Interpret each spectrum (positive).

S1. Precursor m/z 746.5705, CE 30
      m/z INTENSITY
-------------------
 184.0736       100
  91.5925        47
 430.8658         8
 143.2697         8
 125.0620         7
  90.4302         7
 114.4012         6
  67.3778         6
Likely formula C41H80NO8P ([M+H]+, ion C41H81NO8P+). Class: Glycerophospholipids. It comes off at 33.4 min.
Assigned peaks: m/z 184.0736 C5H15NO4P+

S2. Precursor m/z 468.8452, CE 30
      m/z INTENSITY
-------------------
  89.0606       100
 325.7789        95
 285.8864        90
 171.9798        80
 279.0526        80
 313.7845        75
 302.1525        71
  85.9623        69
Likely inorganic or metal-containing ion. It comes off at 33.4 min.

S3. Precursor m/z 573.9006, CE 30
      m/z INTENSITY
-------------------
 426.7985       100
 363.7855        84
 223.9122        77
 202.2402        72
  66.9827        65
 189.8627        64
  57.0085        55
Likely inorganic or metal-containing ion. It comes off at 33.9 min.

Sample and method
Source given for the study: Reticulitermes speratus
MS platform: Q Exactive
Run details: organism: Reticulitermes speratus; tissue: Queen food; isolate: QF_MT548
